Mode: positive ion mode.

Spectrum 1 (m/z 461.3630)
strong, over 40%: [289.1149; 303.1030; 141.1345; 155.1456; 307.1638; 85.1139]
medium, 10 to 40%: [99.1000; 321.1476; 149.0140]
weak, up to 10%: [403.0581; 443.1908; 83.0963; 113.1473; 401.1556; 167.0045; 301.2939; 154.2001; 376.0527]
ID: Ion formula probably C29H49O4+. Another ion of the same compound would help confirm this. Much of the strong signal is not assigned to this ion. tR 30.8 min.

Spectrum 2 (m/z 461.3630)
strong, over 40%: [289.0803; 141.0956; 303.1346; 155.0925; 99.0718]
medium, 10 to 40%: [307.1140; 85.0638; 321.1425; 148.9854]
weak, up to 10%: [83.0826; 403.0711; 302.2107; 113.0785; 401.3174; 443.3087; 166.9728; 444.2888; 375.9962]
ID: Ion formula probably C29H49O4+. Another ion of the same compound would help confirm this. Much of the strong signal is not assigned to this ion. tR 31.1 min.

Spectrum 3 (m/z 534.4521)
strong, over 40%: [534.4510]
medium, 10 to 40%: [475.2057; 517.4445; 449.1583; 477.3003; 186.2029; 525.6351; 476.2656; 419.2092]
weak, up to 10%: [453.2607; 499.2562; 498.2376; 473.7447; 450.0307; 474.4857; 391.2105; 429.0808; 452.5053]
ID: Ion formula probably C33H60NO4+. A better scan would help confirm this. tR 31.1 min.

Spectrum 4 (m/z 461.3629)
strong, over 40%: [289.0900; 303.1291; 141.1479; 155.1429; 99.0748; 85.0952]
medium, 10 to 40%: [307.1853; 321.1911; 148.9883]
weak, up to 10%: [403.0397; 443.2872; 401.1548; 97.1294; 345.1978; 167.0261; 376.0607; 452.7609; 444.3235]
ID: Ion formula probably C29H49O4+. Another ion of the same compound would help confirm this. Much of the strong signal is not assigned to this ion. tR 31.5 min.

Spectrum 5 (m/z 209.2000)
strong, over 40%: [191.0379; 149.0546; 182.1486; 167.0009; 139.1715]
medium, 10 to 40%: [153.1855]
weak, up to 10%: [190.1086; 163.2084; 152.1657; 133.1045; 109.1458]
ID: Ion formula probably C13H25N2+. A better scan would help confirm this. Much of the strong signal is not assigned to this ion. tR 31.6 min.

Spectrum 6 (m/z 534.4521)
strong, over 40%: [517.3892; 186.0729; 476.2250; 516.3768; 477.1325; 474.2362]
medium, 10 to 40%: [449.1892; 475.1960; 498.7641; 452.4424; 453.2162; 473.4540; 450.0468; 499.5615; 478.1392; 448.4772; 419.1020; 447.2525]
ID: Ion formula probably C33H60NO4+. A better scan would help confirm this. tR 32.0 min.

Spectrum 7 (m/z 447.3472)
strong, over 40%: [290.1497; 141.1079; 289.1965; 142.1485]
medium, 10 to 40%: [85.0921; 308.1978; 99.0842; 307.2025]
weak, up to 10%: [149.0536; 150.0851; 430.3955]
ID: Ion formula probably C28H47O4+. Much of the strong signal is not assigned to this ion. tR 32.1 min.

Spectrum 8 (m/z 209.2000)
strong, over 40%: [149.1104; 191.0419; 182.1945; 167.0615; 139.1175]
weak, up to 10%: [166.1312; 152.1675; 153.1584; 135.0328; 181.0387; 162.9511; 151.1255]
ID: Ion formula probably C13H25N2+. A better scan would help confirm this. Much of the strong signal is not assigned to this ion. tR 32.2 min.

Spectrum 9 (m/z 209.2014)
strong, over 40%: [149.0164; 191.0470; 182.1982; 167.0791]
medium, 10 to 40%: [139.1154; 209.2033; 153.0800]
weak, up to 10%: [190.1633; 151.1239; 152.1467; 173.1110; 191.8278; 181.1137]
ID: Ion formula probably C13H25N2+. A better scan would help confirm this. Much of the strong signal is not assigned to this ion. tR 32.5 min.

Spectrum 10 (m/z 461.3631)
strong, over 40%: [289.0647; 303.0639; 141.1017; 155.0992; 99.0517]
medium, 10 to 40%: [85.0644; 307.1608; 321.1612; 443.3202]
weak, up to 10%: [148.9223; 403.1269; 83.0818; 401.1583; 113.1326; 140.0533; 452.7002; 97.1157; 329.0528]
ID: Ion formula probably C29H49O4+. A better scan would help confirm this. Much of the strong signal is not assigned to this ion. tR 32.5 min.

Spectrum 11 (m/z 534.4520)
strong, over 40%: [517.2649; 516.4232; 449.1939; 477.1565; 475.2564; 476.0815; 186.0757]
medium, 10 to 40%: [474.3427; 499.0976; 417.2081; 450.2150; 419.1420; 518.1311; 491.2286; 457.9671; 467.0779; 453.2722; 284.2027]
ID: Ion formula probably C33H60NO4+. A better scan would help confirm this. tR 32.6 min.

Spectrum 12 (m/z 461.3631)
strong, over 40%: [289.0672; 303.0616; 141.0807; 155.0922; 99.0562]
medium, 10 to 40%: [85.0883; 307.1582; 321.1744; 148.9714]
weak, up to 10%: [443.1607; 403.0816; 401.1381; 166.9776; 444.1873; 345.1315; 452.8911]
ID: Ion formula probably C29H49O4+. Another ion of the same compound would help confirm this. Much of the strong signal is not assigned to this ion. tR 33.1 min.

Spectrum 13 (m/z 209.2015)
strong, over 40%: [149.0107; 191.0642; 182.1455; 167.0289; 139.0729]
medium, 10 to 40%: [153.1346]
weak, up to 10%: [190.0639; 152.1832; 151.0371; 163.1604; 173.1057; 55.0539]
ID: Ion formula probably C13H25N2+. A better scan would help confirm this. Much of the strong signal is not assigned to this ion. tR 33.3 min.

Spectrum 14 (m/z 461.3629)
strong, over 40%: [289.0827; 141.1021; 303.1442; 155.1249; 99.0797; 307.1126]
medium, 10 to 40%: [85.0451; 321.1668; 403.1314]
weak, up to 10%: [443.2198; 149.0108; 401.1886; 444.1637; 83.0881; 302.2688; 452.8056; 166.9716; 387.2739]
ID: Ion formula probably C29H49O4+. Much of the strong signal is not assigned to this ion. tR 33.4 min.

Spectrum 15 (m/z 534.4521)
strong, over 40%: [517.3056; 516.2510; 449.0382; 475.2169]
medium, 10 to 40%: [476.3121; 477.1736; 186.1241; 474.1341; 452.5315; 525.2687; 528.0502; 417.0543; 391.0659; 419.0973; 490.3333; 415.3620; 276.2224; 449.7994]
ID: Ion formula probably C33H60NO4+. A better scan would help confirm this. Much of the strong signal is not assigned to this ion. tR 33.5 min.

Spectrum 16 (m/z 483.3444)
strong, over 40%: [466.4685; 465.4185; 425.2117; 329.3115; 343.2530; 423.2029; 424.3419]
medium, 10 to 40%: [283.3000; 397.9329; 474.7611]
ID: Ion formula probably C29H48NaO4+. Another ion of the same compound would help confirm this. tR 33.7 min.

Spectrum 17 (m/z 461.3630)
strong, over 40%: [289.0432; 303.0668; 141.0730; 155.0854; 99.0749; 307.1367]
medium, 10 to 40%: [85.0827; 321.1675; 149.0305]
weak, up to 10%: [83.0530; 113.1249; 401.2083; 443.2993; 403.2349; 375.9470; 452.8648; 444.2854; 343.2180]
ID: Ion formula probably C29H49O4+. Another ion of the same compound would help confirm this. Much of the strong signal is not assigned to this ion. tR 33.8 min.

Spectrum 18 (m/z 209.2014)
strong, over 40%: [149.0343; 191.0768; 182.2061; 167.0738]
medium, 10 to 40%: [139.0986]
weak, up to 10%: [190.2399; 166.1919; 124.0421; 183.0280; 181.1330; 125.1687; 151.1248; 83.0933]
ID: Likely siloxane background ion. A better scan would help confirm this. Confidence 0.93. tR 34.0 min.

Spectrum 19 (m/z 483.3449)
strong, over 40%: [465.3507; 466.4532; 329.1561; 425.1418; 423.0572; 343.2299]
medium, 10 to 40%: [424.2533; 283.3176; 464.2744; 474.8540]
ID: Ion formula probably C29H48NaO4+. Another ion of the same compound would help confirm this. tR 34.0 min.

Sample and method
Sample origin: Homo sapiens
Acquired on: LTQ Velos ETD
Method: LC-MS/MS lipidomics, positive mode
Material: cerebrospinal fluid
Clinical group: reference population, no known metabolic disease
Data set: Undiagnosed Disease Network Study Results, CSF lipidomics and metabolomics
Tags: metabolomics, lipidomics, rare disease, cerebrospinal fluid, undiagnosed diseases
